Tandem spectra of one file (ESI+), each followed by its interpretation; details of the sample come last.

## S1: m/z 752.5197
(86.0973,5) [C5H12N+],(146.9819,78) [C2H5NaO4P+],(164.9923,5) [C2H7NaO5P+],(237.2216,4) [C16H29O+],(439.2222,6) [C21H37NaO6P+],(547.4723,39),(548.4751,15),(569.4539,64),(570.4573,25),(571.4611,5),(693.4462,66) [C37H67NaO8P+ loss of C3H9N],(694.4496,29),(695.4521,7),(752.5197,100) [C40H76NNaO8P+ precursor]
Best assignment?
Ion formula probably C40H76NNaO8P+. Class: Glycerophospholipids. Estimated probability 0.82. tR 13.1 min.

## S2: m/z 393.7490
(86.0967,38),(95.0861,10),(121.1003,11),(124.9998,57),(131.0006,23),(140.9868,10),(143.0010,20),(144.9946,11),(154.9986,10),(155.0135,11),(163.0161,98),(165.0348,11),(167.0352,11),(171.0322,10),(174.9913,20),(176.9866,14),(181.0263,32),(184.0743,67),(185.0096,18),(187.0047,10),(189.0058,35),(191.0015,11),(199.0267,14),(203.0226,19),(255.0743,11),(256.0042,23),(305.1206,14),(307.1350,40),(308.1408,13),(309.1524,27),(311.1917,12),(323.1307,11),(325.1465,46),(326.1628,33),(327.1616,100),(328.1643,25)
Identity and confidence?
Small ions: 95.0861 C7H11+, 86.0967 C5H12N+. No confident formula. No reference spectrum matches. tR 13.2 min.

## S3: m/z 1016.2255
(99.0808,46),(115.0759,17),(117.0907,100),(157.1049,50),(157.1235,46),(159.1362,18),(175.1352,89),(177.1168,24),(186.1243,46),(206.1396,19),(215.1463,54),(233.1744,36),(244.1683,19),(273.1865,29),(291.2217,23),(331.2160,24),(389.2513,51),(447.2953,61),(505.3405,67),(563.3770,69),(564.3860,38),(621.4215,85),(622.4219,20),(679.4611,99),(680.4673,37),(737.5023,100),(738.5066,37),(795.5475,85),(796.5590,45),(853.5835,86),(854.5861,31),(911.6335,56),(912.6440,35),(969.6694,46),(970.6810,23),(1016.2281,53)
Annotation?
Small ions: 157.1235 C9H17O2+, 115.0759 C6H11O2+, 99.0808 C6H11O+. No confident formula. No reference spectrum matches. tR 12.1 min.

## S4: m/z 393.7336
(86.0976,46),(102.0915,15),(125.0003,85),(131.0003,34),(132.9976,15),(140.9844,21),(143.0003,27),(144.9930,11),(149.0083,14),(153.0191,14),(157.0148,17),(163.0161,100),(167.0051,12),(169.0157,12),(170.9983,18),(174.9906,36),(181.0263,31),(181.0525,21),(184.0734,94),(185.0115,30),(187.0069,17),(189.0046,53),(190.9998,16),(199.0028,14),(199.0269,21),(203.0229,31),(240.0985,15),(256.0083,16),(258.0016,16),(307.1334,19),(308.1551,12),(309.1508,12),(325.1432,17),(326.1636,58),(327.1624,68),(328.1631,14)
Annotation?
Small ions: 86.0976 C5H12N+. No confident formula. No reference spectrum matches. tR 13.2 min.

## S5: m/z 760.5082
(135.1178,4) [C10H15+],(184.0733,13) [C5H15NO4P+],(237.2205,7),(265.2530,5) [C18H33O+],(311.2585,5) [C19H35O3+],(339.2914,4) [C21H39O3+],(352.2859,6) [C21H38NO3+],(476.3142,59) [C24H47NO6P+],(477.3188,14),(494.2161,9) [C21H37NO10P+],(496.2162,5),(547.4719,14) [C35H63O4+],(548.4750,5),(575.5040,100) [C37H67O4+ loss of C3H8NO6P],(576.5074,45),(577.5092,11)
What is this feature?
Likely formula C40H74NO10P ([M+H]+, ion C40H75NO10P+). Class: Glycerophospholipids. Estimated probability 0.83. tR 13.2 min.

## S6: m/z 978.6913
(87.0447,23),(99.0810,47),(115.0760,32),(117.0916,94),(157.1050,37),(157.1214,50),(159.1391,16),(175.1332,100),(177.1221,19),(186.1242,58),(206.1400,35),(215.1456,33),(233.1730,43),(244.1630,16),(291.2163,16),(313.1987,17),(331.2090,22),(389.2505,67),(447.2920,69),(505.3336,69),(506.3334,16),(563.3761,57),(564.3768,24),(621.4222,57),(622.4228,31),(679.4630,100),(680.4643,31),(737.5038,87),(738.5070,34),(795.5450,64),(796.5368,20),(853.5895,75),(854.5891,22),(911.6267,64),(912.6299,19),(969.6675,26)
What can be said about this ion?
Small ions: 159.1391 C9H19O2+, 117.0916 C6H13O2+, 115.0760 C6H11O2+, 99.0810 C6H11O+, 87.0447 C4H7O2+. No confident formula. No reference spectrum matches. tR 11.7 min.

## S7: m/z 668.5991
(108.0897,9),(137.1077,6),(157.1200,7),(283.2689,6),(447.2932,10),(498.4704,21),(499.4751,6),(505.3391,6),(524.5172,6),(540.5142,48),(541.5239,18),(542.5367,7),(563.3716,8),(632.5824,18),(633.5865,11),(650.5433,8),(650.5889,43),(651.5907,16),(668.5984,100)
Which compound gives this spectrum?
Reads as inorganic or metal-containing ion. Estimated probability 0.80. tR 12.1 min.

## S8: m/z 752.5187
(86.0977,6) [C5H12N+],(146.9818,95) [C2H5NaO4P+],(164.9926,5) [C2H7NaO5P+],(237.2212,6) [C16H29O+],(439.2226,7) [C21H37NaO6P+],(547.4712,38),(548.4758,17),(569.4537,70),(570.4567,28),(571.4592,6),(693.4448,68),(694.4496,29),(695.4526,7),(752.5186,100) [C40H76NNaO8P+ precursor]
Which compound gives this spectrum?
Likely formula C40H76NO8P ([M+Na]+, ion C40H76NNaO8P+). Class: Glycerophospholipids. Estimated probability 0.82. tR 12.5 min.

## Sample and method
Source given for the study: food metagenome
Instrument: maXis
Sample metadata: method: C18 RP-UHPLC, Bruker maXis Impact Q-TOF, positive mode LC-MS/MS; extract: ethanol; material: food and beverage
Dataset: Global Foodomics dataset 3500
